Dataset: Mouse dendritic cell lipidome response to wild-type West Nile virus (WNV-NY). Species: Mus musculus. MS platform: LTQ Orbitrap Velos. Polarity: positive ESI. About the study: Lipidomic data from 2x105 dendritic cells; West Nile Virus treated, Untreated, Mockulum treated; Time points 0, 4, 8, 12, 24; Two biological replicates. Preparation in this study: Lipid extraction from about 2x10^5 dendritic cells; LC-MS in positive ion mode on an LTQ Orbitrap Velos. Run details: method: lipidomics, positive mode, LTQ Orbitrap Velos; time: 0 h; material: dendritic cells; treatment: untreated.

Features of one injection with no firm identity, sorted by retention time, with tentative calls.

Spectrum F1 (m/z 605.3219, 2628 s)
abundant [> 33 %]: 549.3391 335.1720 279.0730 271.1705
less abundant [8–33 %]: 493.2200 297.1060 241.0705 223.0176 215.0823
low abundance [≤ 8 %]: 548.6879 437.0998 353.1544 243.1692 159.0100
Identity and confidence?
The ion is C33H51O6P2+. This scan alone may not settle the call.

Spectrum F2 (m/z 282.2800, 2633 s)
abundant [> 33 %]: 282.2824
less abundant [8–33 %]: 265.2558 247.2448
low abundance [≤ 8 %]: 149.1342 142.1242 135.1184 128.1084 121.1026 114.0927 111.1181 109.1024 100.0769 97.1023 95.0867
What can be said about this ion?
A weak lead: FA 18:1 amide, C18H35NO, [M+H]+. Confidence 0.53.
Fragment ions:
- m/z 95.0867 C7H11+
- m/z 97.1023 C7H13+
- m/z 100.0769 C5H10NO+
- m/z 109.1024 C8H13+
- m/z 111.1181 C8H15+
- m/z 114.0927 C6H12NO+
- m/z 121.1026 C9H13+
- m/z 128.1084 C7H14NO+
- m/z 135.1184 C10H15+
- m/z 142.1242 C8H16NO+
- m/z 149.1342 C11H17+
- m/z 247.2448 C18H31+ (loss of H2O + NH3)
- m/z 265.2558 C18H33O+ (loss of NH3)
- m/z 282.2824 C18H36NO+ (precursor)

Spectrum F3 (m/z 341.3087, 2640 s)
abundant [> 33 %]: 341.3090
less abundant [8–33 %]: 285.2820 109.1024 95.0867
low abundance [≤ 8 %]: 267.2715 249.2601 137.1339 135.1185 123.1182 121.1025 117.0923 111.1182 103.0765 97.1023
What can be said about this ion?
Probably MG 18:0, C21H42O4, as [M+H-H2O]+. Confidence 0.83.
Fragment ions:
- m/z 95.0867 C7H11+
- m/z 97.1023 C7H13+
- m/z 103.0765 C5H11O2+
- m/z 109.1024 C8H13+
- m/z 111.1182 C8H15+
- m/z 117.0923 C6H13O2+
- m/z 121.1025 C9H13+
- m/z 123.1182 C9H15+
- m/z 135.1185 C10H15+
- m/z 137.1339 C10H17+
- m/z 249.2601 C18H33+ (loss of C3H8O3)
- m/z 267.2715 C18H35O+ (loss of C3H6O2)
- m/z 285.2820 C18H37O2+ (loss of C3H4O)
- m/z 341.3090 C21H41O3+ (precursor)

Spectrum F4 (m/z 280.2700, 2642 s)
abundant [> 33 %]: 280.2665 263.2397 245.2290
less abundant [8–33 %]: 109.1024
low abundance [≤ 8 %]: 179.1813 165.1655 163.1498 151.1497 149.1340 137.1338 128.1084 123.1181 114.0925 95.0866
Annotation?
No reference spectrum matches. No confident formula.

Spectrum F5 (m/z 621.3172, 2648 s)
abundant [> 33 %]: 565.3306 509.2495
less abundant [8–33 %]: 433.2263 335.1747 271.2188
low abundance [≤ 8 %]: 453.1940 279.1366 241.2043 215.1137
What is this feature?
Ion C33H51O7P2+, likely [M+H]+ of C33H50O7P2; structure open. Class: Benzene and substituted derivatives. This scan alone may not settle the call. Confidence 0.89.
Possible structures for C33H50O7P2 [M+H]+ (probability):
- CC(C)(C)c1ccc(OP2OCC3(CO2)COP(=O)(Oc2ccc(C(C)(C)C)cc2C(C)(C)C)OC3)c(C(C)(C)C)c1: 0.29
- CC(C)(C)c1ccc(OP2(=O)OCC3(CO2)COP(=O)(c2ccc(C(C)(C)C)cc2C(C)(C)C)OC3)c(C(C)(C)C)c1 (in silico): 0.03
- not listed: 0.68

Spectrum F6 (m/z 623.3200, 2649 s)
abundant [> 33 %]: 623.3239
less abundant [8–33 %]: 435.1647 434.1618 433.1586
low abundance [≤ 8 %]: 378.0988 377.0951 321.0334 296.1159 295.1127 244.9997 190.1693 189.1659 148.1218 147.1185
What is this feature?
Ion formula probably C33H51O7P2+. What was isolated is the M+2 isotope of that ion.

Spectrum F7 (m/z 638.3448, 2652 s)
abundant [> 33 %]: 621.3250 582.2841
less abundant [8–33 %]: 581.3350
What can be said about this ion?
Ion formula probably C33H54NO7P2+. Another ion of the same compound would help confirm this. Confidence 0.57.
Fragment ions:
- m/z 582.2841 C29H46NO7P2+ (loss of C4H8)

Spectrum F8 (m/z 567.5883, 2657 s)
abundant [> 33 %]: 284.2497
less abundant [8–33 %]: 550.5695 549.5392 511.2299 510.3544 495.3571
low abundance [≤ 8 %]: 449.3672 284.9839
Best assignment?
Ion formula probably C36H75N2O2+. This scan alone may not settle the call.

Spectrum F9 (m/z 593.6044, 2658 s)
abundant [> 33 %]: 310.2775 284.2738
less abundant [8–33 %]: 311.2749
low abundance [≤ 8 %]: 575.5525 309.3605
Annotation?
Tentatively CCCCCCCCCCCCCCCCCC(=O)NCCNC(=O)CCCCCCCCCCCCCCCCC or a related isomer (C38H76N2O2, [M+H]+). Class: Fatty Acyls. This scan alone may not settle the call. Confidence 0.68.
Possible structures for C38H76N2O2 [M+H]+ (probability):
- CCCCCCCCCCCCCCCCCC(=O)NCCNC(=O)CCCCCCCCCCCCCCCCC: 0.68
- not listed: 0.32
Fragment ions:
- m/z 310.2775 C19H36NO2+

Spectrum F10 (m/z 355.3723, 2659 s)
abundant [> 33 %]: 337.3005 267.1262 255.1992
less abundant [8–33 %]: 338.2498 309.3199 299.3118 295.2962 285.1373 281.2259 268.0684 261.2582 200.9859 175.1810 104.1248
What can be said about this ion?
Reads as siloxane background ion. This scan alone may not settle the call. Confidence 0.93.

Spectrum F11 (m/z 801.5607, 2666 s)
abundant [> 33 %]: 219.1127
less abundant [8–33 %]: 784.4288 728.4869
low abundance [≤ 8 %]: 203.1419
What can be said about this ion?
Ion formula probably C48H73N4O6+. Another ion of the same compound would help confirm this. Confidence 0.69.
Fragment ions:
- m/z 203.1419 C9H19N2O3+

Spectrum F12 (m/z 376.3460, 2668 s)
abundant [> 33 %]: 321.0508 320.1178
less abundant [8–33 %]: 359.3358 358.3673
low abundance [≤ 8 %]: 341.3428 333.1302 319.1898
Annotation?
Ion formula probably C21H46NO4+. This scan alone may not settle the call. Some main peaks are unassigned, so the spectrum may be mixed.

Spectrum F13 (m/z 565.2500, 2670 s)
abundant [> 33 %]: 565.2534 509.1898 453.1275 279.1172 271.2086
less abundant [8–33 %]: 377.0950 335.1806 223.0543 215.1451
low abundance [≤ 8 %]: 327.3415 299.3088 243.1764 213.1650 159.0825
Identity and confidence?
Ion formula probably C29H43O7P2+. Confidence 0.58.
Fragment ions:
- m/z 159.0825 C11H11O+
- m/z 213.1650 C16H21+
- m/z 215.1451 C15H19O+
- m/z 223.0543 C11H12O3P+
- m/z 243.1764 C17H23O+
- m/z 271.2086 C19H27O+
- m/z 377.0950 C15H23O7P2+
- m/z 453.1275 C21H27O7P2+
- m/z 509.1898 C25H35O7P2+ (loss of C4H8)
- m/z 565.2534 C29H43O7P2+ (precursor)

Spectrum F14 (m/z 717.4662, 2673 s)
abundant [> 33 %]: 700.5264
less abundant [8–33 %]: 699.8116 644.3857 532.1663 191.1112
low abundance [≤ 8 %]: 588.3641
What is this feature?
Ion formula probably C42H61N4O6+. Another ion of the same compound would help confirm this. Some main peaks are unassigned, so the spectrum may be mixed.

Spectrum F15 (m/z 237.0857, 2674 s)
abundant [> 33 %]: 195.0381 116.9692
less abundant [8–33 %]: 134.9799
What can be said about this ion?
Probably not a sample metabolite as such: calcium adduct ion, CaC8H21O3S+. Confidence 0.93.

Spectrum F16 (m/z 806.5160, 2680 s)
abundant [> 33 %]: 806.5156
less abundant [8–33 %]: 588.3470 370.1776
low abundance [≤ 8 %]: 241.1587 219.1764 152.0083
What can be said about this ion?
Tentatively CC(C)Cc1cc(Cn2c(=O)n(Cc3cc(CC(C)C)c(O)c(C(C)(C)C)c3)c(=O)n(Cc3cc(CC(C)C)c(O)c(C(C)(C)C)c3)c2=O)cc(C(C)(C)C)c1O or a related isomer (C48H69N3O6, [M+Na]+). Class: Benzene and substituted derivatives. Confidence 0.51.
Possible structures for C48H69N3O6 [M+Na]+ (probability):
- Irganox 3114, CC(C)(C)c1cc(Cn2c(=O)n(Cc3cc(C(C)(C)C)c(O)c(C(C)(C)C)c3)c(=O)n(Cc3cc(C(C)(C)C)c(O)c(C(C)(C)C)c3)c2=O)cc(C(C)(C)C)c1O: 0.30
- CC(C)Cc1cc(Cn2c(=O)n(Cc3cc(CC(C)C)c(O)c(C(C)(C)C)c3)c(=O)n(Cc3cc(CC(C)C)c(O)c(C(C)(C)C)c3)c2=O)cc(C(C)(C)C)c1O: 0.03
- not listed: 0.67
Fragment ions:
- m/z 152.0083 C3H3N3NaO3+
- m/z 219.1764 C15H23O+
- m/z 806.5156 C48H69N3NaO6+ (precursor)

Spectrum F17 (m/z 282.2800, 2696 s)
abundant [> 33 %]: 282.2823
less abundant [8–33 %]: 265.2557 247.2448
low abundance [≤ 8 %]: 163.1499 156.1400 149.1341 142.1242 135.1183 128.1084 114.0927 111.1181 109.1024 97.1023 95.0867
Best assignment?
A weak lead: FA 18:1 amide, C18H35NO, [M+H]+. Confidence 0.53.
Fragment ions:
- m/z 95.0867 C7H11+
- m/z 97.1023 C7H13+
- m/z 109.1024 C8H13+
- m/z 111.1181 C8H15+
- m/z 114.0927 C6H12NO+
- m/z 128.1084 C7H14NO+
- m/z 135.1183 C10H15+
- m/z 142.1242 C8H16NO+
- m/z 149.1341 C11H17+
- m/z 156.1400 C9H18NO+
- m/z 247.2448 C18H31+ (loss of H2O + NH3)
- m/z 265.2557 C18H33O+ (loss of NH3)
- m/z 282.2823 C18H36NO+ (precursor)

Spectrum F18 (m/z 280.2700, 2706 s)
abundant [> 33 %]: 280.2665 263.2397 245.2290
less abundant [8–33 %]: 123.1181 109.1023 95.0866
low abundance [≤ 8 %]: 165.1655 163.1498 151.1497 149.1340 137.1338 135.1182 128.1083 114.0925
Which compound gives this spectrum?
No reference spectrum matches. No confident formula.

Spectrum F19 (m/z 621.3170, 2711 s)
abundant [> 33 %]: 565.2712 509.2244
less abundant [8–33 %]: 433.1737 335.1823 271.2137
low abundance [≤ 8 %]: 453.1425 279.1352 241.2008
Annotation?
The ion is C33H51O7P2+. This scan alone may not settle the call. Some main peaks are unassigned, so the spectrum may be mixed.

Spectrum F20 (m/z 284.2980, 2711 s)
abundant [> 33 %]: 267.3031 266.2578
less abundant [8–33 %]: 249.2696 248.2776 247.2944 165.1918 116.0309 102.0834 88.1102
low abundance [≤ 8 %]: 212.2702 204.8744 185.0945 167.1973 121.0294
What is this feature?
Ion formula probably C18H38NO+.

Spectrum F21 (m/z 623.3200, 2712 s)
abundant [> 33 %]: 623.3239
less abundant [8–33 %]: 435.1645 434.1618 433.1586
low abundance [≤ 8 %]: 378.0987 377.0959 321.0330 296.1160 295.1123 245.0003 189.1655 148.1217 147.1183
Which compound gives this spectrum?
Ion formula probably C33H51O7P2+. What was isolated is the M+2 isotope of that ion.

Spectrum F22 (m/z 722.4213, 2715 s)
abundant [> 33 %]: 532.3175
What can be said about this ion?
Tentatively Antioxidant TH-1790, Cc1cc(C(C)(C)C)c(O)c(C)c1Cn1c(=O)n(Cc2c(C)cc(C(C)(C)C)c(O)c2C)c(=O)n(Cc2c(C)cc(C(C)(C)C)c(O)c2C)c1=O (C42H57N3O6, [M+Na]+). Class: Benzene and substituted derivatives. This scan alone may not settle the call. Confidence 0.53.
Possible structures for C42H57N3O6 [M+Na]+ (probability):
- Antioxidant TH-1790, Cc1cc(C(C)(C)C)c(O)c(C)c1Cn1c(=O)n(Cc2c(C)cc(C(C)(C)C)c(O)c2C)c(=O)n(Cc2c(C)cc(C(C)(C)C)c(O)c2C)c1=O: 0.53
- CCc1cc(Cn2c(=O)n(Cc3cc(CC)c(O)c(C(C)(C)C)c3)c(=O)n(Cc3cc(CC)c(O)c(C(C)(C)C)c3)c2=O)cc(C(C)(C)C)c1O: 0.03
- CC(C)c1cc(Cn2c(=O)n(Cc3cc(C(C)C)c(O)c(C(C)C)c3)c(=O)n(Cc3cc(C(C)C)c(O)c(C(C)C)c3)c2=O)cc(C(C)C)c1O: 0.03
- not listed: 0.41
Fragment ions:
- m/z 532.3175 C30H43N3NaO4+

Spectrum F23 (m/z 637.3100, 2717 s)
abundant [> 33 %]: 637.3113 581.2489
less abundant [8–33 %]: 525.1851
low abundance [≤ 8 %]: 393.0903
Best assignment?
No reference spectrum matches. Formula candidates: C29H49O15+ 0.35. Neutral losses: C4H8 to 581.2489.

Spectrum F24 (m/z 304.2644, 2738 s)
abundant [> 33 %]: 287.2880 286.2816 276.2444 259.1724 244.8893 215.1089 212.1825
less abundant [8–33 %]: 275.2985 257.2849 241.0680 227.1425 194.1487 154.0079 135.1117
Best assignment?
The ion is C18H35NNaO+. Another ion of the same compound would help confirm this. Some main peaks are unassigned, so the spectrum may be mixed.

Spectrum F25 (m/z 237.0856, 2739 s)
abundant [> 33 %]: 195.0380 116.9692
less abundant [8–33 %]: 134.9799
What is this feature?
Probably not a sample metabolite as such: calcium adduct ion, CaC8H21O3S+. Confidence 0.93.

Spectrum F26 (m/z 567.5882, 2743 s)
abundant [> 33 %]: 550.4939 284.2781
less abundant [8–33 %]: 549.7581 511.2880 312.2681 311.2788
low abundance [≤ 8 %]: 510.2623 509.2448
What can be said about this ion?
Ion formula probably C36H75N2O2+. This scan alone may not settle the call. Some main peaks are unassigned, so the spectrum may be mixed.

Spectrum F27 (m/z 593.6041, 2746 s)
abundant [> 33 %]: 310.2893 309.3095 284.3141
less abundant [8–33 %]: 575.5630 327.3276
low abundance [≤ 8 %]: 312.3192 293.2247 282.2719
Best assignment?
Likely CCCCCCCCCCCCCCCCCC(=O)NCCNC(=O)CCCCCCCCCCCCCCCCC or a close isomer (C38H76N2O2, [M+H]+). Class: Fatty Acyls. This scan alone may not settle the call. Confidence 0.71.
Possible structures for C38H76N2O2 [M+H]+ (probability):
- CCCCCCCCCCCCCCCCCC(=O)NCCNC(=O)CCCCCCCCCCCCCCCCC: 0.71
- not listed: 0.29
Fragment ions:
- m/z 327.3276 C21H43O2+

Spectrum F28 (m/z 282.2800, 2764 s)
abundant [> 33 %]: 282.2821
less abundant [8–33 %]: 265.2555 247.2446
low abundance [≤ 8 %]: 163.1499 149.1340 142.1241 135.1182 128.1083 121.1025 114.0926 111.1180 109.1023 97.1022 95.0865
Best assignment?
A weak lead: FA 18:1 amide, C18H35NO, [M+H]+. Confidence 0.53.
Fragment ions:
- m/z 95.0865 C7H11+
- m/z 97.1022 C7H13+
- m/z 109.1023 C8H13+
- m/z 111.1180 C8H15+
- m/z 114.0926 C6H12NO+
- m/z 121.1025 C9H13+
- m/z 128.1083 C7H14NO+
- m/z 135.1182 C10H15+
- m/z 142.1241 C8H16NO+
- m/z 149.1340 C11H17+
- m/z 247.2446 C18H31+ (loss of H2O + NH3)
- m/z 265.2555 C18H33O+ (loss of NH3)
- m/z 282.2821 C18H36NO+ (precursor)

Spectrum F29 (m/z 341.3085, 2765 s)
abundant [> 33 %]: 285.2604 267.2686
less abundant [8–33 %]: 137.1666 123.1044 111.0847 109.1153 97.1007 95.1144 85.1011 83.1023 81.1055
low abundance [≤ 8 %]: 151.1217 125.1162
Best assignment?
Ion formula probably C21H41O3+.
